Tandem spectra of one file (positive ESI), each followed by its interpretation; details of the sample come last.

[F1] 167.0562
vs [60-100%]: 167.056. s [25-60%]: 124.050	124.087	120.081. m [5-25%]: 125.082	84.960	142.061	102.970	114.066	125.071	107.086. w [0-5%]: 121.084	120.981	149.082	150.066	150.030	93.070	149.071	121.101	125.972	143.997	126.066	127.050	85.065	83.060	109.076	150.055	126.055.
Likely formula C6H6N4O2 ([M+H]+, ion C6H7N4O2+). tR 490 s.

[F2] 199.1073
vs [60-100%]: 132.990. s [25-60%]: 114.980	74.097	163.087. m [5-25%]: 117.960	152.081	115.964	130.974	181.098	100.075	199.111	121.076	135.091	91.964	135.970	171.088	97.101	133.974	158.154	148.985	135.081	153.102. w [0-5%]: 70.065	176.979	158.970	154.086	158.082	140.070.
Tentative composition C9H15N2O3+. Another ion of the same compound would help confirm this. Much of the strong signal is not assigned to this ion. tR 490 s.

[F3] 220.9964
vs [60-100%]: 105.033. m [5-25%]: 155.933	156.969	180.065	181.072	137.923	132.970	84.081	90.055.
No formula scored well. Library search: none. tR 492 s.

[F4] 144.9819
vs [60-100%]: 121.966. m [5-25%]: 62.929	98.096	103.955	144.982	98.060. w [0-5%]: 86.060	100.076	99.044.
Likely inorganic or metal-containing ion. tR 492 s.

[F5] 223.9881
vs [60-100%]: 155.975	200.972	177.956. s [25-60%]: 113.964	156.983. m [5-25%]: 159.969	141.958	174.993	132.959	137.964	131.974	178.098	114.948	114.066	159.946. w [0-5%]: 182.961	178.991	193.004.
Likely inorganic or metal-containing ion. tR 493 s.

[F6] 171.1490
vs [60-100%]: 171.149 [C9H19N2O+ precursor]	130.050. s [25-60%]: 84.044 [C4H6NO+ loss of C5H13N]	89.071 [C3H9N2O+ loss of C6H10]	100.076 [C5H10NO+ loss of C4H9N]	72.045 [C3H6NO+ loss of C6H13N]. m [5-25%]: 125.071	97.065 [C6H9O+ loss of C3H10N2]	83.085 [C6H11+ loss of C3H8N2O]	95.013	154.086	126.091 [C7H12NO+ loss of C2H7N]	55.055 [C4H7+ loss of C5H12N2O]	96.068	124.087	109.076 [C6H9N2+ loss of C3H10O]. w [0-5%]: 108.042	55.018 [C3H3O+ loss of C6H16N2]	126.055	129.066	69.070 [C5H9+ loss of C4H10N2O]	125.061	124.077	111.044	112.076 [C6H10NO+ loss of C3H9N]	72.081 [C4H10N+ loss of C5H9NO]	70.065 [C4H8N+ loss of C5H11NO]	98.024.
Ion formula C9H19N2O+; adduct and structure open. tR 493 s.

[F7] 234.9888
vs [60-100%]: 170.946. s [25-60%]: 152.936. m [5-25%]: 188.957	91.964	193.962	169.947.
Likely inorganic or metal-containing ion. tR 494 s.

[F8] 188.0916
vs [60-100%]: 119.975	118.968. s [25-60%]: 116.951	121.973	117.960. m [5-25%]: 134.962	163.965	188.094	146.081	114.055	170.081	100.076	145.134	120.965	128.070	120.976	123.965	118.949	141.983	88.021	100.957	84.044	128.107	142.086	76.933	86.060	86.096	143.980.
Tentative composition C8H14NO4+. Much of the strong signal is not assigned to this ion. tR 495 s.

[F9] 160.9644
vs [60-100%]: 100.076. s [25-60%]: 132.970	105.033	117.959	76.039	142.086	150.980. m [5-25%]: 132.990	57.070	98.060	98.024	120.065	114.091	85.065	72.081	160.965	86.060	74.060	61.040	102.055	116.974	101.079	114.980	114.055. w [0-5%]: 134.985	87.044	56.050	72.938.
Losses from the precursor: CO to 132.970, HNCO to 117.959. No formula scored well. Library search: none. tR 497 s.

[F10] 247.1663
vs [60-100%]: 124.087 [C6H10N3+ loss of C6H9N3]. s [25-60%]: 182.971	138.981. m [5-25%]: 91.054 [C7H7+ loss of C5H12N6]	129.066	84.044	136.076	134.986. w [0-5%]: 135.957	163.002	152.961	205.987.
Likely formula C6H9N3 ([2M+H]+, ion C12H19N6+). Another ion of the same compound would help confirm this. tR 498 s.

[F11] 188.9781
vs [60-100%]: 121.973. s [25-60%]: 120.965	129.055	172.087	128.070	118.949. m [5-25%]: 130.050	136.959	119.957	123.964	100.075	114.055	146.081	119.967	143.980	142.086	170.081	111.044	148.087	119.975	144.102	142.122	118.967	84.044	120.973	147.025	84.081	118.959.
Likely inorganic or metal-containing ion. A better scan would help confirm this. tR 498 s.

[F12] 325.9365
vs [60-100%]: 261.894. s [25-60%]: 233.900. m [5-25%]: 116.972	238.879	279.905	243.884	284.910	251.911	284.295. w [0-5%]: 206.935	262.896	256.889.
Likely inorganic or metal-containing ion. tR 498 s.

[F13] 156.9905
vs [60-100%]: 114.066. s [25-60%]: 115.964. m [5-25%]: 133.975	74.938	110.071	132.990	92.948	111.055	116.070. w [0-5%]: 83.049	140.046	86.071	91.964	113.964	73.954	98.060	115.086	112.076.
Likely inorganic or metal-containing ion. A better scan would help confirm this. tR 499 s.

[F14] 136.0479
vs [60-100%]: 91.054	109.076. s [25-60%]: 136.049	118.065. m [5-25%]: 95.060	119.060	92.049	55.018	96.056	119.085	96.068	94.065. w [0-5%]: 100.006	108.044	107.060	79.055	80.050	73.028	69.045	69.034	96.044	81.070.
By mass alone: 55.018 C3H3O+. No formula scored well. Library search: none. tR 500 s.

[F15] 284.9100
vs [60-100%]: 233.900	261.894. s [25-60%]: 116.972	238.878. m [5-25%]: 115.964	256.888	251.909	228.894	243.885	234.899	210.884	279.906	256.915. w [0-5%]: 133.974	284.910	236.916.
Likely inorganic or metal-containing ion. tR 501 s.

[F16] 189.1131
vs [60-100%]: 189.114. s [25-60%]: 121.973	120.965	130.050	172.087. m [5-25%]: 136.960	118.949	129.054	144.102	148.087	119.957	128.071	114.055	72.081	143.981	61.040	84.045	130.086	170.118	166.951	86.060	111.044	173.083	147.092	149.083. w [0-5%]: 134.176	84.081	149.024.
Likely inorganic or metal-containing ion. A better scan would help confirm this. tR 501 s.

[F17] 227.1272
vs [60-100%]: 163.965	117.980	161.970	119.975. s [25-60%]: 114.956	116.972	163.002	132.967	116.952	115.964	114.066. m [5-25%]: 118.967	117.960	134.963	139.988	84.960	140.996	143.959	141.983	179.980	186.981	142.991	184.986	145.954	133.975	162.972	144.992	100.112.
Tentative composition C12H19O4+. This spectrum alone may not be enough to confirm it. Much of the strong signal is not assigned to this ion. tR 502 s.

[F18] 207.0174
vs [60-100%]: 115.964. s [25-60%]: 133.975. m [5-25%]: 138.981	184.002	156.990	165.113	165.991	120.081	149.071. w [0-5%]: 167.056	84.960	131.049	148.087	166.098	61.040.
Likely inorganic or metal-containing ion. tR 502 s.

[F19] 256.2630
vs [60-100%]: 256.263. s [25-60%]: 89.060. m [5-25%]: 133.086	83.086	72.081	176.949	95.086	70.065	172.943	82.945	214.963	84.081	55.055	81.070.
Tentative composition C16H34NO+. tR 505 s.

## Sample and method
Source: Homo sapiens
Mass spectrometer: Q Exactive
Study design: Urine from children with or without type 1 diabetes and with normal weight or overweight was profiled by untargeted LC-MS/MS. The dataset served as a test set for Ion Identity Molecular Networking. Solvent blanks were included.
Run details: material: urine; clinical group: no diabetes, overweight; method: C18 RP-UHPLC, positive mode, Q Exactive
Study: IIN - Seed Urine Data
